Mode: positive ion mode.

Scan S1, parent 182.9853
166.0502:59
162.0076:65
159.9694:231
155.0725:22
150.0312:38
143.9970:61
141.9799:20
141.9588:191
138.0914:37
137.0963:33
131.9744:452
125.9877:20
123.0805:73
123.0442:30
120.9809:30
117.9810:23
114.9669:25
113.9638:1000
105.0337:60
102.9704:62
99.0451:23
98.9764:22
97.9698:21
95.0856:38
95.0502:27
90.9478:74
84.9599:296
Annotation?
Likely inorganic or metal-containing ion. RT 109 s.

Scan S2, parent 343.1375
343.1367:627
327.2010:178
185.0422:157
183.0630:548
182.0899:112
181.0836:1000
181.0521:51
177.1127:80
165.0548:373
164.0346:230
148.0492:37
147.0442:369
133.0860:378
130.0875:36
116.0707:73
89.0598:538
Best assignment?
Precursor loses C6H10O5 to 181.0836. By mass alone: 133.0860 C6H13O3+, 116.0707 C5H10NO2+, 89.0598 C4H9O2+. No confident formula. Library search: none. RT 105 s.

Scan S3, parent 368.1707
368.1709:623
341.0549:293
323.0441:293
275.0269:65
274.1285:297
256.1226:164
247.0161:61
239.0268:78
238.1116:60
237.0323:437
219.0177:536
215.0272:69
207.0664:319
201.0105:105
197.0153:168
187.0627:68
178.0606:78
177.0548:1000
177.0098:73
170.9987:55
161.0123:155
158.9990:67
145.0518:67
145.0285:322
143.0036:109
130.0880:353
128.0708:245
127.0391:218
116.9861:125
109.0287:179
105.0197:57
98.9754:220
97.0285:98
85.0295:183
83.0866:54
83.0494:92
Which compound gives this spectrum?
Best ion formula, uncertain: C18H26NO7+. This scan alone may not settle the call. RT 107 s.

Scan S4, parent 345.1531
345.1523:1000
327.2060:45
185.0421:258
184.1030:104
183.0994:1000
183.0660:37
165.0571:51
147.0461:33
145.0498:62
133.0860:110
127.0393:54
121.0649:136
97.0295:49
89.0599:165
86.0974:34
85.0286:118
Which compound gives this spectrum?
Ion C14H26NaO8+, likely [M+Na]+ of C14H26O8; structure open. RT 111 s.
Assigned peaks: 85.0286 = C4H5O2+; 89.0599 = C4H9O2+; 121.0649 = C8H9O+; 127.0393 = C6H7O3+; 133.0860 = C6H13O3+; 145.0498 = C6H9O4+; 183.0994 = C8H16NaO3+; 185.0421 = C6H10NaO5+; 345.1523 = precursor

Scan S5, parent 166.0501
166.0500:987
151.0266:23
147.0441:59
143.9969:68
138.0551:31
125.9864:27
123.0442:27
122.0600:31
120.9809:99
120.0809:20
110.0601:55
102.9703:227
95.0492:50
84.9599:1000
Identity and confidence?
Best ion formula, uncertain: C8H8NO3+. Possibly formed in the source. Some main peaks are unassigned, so the spectrum may be mixed. RT 106 s.

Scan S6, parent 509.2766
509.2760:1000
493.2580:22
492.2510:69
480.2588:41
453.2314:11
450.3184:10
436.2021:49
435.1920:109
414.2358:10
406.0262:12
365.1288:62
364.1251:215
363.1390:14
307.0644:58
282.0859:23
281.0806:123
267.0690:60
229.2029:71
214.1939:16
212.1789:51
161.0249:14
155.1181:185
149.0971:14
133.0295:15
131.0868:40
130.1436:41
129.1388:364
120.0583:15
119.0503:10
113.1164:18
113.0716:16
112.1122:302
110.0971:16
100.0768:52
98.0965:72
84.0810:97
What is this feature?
Ion C28H37N4O5+, likely [M+H]+ of C28H36N4O5; structure open. RT 107 s.
Assigned peaks: 84.0810 = C5H10N+; 98.0965 = C6H12N+; 110.0971 = C7H12N+; 112.1122 = C7H14N+; 113.0716 = C5H9N2O+; 129.1388 = C7H17N2+; 155.1181 = C8H15N2O+; 229.2029 = C11H25N4O+; 281.0806 = C17H13O4+; 435.1920 = C25H27N2O5+ loss of C3H10N2; 492.2510 = C28H34N3O5+ loss of NH3; 509.2760 = precursor

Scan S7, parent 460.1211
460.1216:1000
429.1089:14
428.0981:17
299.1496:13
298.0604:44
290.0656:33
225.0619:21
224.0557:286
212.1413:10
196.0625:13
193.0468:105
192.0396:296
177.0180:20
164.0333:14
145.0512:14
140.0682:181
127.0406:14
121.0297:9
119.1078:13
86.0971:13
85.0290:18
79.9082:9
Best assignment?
Ion C20H23NNaO10+, likely [M+Na]+ of C20H23NO10; structure open. This ion alone may not settle the call. RT 109 s.
Assigned peaks: 85.0290 = C4H5O2+; 86.0971 = C5H12N+; 140.0682 = C5H11NNaO2+; 164.0333 = C8H6NO3+; 177.0180 = C9H5O4+; 192.0396 = C8H9NaO4+•; 193.0468 = C8H10NaO4+; 224.0557 = C10H10NO5+; 290.0656 = C14H12NO6+; 460.1216 = precursor

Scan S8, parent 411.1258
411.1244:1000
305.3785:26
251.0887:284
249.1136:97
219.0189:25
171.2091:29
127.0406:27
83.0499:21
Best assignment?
Best ion formula, uncertain: C17H24NaO10+. This scan alone may not settle the call. RT 112 s.
Assigned peaks: 83.0499 = C5H7O+; 249.1136 = C14H17O4+; 251.0887 = C11H16NaO5+; 411.1244 = precursor

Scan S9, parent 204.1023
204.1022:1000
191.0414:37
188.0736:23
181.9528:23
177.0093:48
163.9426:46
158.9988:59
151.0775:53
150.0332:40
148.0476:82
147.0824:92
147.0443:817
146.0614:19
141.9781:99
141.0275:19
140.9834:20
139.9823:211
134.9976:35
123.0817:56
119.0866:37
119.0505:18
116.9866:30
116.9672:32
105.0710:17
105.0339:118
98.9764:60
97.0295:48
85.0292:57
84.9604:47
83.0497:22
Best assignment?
Best ion formula, uncertain: C12H14NO2+. RT 109 s.
Assigned peaks: 85.0292 = C4H5O2+; 105.0339 = C7H5O+ loss of C5H9NO; 147.0443 = C9H7O2+ loss of C3H7N; 204.1022 = precursor

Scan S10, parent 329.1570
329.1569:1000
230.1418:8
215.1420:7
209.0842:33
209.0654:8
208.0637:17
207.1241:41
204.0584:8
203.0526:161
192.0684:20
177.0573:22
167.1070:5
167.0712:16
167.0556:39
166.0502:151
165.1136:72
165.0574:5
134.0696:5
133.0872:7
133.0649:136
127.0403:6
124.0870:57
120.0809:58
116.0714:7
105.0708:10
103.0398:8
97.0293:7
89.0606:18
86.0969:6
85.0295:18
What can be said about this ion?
By mass alone: 124.0870 C6H10N3+, 120.0809 C8H10N+, 89.0606 C4H9O2+. No confident formula. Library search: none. RT 108 s.

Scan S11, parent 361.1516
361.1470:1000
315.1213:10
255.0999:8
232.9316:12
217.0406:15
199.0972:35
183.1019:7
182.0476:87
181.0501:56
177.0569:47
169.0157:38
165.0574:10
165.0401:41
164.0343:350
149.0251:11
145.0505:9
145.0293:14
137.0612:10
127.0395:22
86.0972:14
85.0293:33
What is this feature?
By mass alone: 127.0395 C6H7O3+. Formula candidates: C17H21N4O5+ (score 0.15, explains 85%). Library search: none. RT 105 s.

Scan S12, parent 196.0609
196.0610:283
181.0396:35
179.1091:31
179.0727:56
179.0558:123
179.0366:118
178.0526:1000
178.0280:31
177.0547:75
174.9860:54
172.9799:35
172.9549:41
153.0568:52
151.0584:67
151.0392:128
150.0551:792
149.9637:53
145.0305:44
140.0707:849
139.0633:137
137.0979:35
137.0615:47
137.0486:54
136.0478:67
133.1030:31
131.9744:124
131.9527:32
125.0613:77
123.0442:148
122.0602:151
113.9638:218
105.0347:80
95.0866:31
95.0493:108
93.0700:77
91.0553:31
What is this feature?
Ion C9H10NO4+, likely [M+H]+ of C9H9NO4; structure open. RT 110 s.
Assigned peaks: 93.0700 = C7H9+; 95.0493 = C6H7O+; 122.0602 = C7H8NO+ loss of C2H2O3; 123.0442 = C7H7O2+ loss of C2H3NO2; 139.0633 = C7H9NO2+•; 140.0707 = C7H10NO2+ loss of C2O2; 150.0551 = C8H8NO2+ loss of CH2O2; 151.0392 = C8H7O3+ loss of CH3NO; 196.0610 = precursor
Candidates for C9H9NO4 [M+H]+, with the chance of each: 2-Hydroxy-7-methoxy-2H-1,4-benzoxazin-3(4H)-one, COc1ccc2c(c1)OC(O)C(=O)N2, p=0.16; none of these, p=0.84

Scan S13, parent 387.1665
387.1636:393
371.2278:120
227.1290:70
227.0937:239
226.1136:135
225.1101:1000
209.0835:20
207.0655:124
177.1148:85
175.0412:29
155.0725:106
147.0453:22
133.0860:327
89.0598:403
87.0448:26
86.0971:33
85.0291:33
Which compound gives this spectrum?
By mass alone: 133.0860 C6H13O3+, 89.0598 C4H9O2+. Formula candidates: C19H23N4O5+ (score 0.46, explains 78%). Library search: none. RT 113 s.

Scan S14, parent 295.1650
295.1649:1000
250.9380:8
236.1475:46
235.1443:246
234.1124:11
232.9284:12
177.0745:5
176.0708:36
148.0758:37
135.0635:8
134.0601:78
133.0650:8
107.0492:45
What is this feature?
Tentatively H-Tyr-Leu-OH, CC(C)CC(NC(=O)C(N)Cc1ccc(O)cc1)C(=O)O or a related isomer (C15H22N2O4, [M+H]+). This scan alone may not settle the call. RT 109 s.
Assigned peaks: 107.0492 = C7H7O+; 134.0601 = C8H8NO+; 148.0758 = C9H10NO+; 176.0708 = C10H10NO2+; 234.1124 = C13H16NO3+ loss of C2H7NO; 235.1443 = C13H19N2O2+ loss of C2H4O2; 295.1649 = precursor
Candidates for C15H22N2O4 [M+H]+, with the chance of each: H-Tyr-Leu-OH, CC(C)CC(NC(=O)C(N)Cc1ccc(O)cc1)C(=O)O, p=0.05; H-Tyr-Ile-OH, CCC(C)C(NC(=O)C(N)Cc1ccc(O)cc1)C(=O)O, p=0.05; CCCCC(NC(=O)C(N)Cc1ccc(O)cc1)C(=O)O, p=0.03; none of these, p=0.87

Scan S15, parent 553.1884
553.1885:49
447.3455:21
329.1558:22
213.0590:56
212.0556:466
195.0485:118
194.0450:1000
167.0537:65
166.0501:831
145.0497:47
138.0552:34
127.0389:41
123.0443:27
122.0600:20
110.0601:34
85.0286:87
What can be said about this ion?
Tentatively DIBOA dihexose, COc1ccc2c(c1)OC(OC1OC(CO)C(O)C(OC3OC(CO)C(O)C(O)C3O)C1O)C(=O)N2O or a related isomer (C21H29NO15, [M+NH4]+). RT 110 s.
Assigned peaks: 85.0286 = C4H5O2+; 127.0389 = C6H7O3+; 145.0497 = C6H9O4+; 166.0501 = C8H8NO3+; 194.0450 = C9H8NO4+; 212.0556 = C9H10NO5+; 553.1885 = precursor
Candidates for C21H29NO15 [M+NH4]+, with the chance of each: DIBOA dihexose, COc1ccc2c(c1)OC(OC1OC(CO)C(O)C(OC3OC(CO)C(O)C(O)C3O)C1O)C(=O)N2O, p=0.26; COc1ccc2c(c1)OC(OC1OC(CO)C(O)C(O)C1O)C(=O)N2OC1OC(CO)C(O)C(O)C1O, p=0.13; COc1ccc2c(c1)OC(OC1OC(COC3OC(CO)C(O)C(O)C3O)C(O)C(O)C1O)C(=O)N2O (in silico), p=0.05; COc1ccc2c(c1)OC(OC1OC(CO)C(OC3OC(CO)C(O)C(O)C3O)C(O)C1O)C(=O)N2O (in silico), p=0.03; DIMBOA + O-Hex-Hex, COc1ccc2c(c1)OC(OC1OC(CO)C(O)C(O)C1OC1OC(CO)C(O)C(O)C1O)C(=O)N2O (in silico), p=0.03; none of these, p=0.50

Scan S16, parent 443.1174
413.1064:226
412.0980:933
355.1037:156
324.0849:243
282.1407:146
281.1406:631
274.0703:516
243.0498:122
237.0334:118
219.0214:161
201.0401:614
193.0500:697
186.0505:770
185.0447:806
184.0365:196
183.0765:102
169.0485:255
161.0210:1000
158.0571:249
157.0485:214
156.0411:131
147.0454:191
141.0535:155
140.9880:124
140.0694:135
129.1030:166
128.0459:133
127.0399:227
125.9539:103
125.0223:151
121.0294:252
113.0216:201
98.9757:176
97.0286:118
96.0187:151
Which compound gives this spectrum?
Precursor loses CH2O to 413.1064. By mass alone: 129.1030 C6H13N2O+, 127.0399 C6H7O3+, 97.0286 C5H5O2+, 96.0187 C3H2N3O+. No confident formula. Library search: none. RT 113 s.

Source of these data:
Species: Zea mays
Mass spectrometer: Q-Exactive
Preparation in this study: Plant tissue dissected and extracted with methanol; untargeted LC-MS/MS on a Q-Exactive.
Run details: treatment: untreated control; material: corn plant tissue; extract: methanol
Project: Corn-Bacillus Interaction V
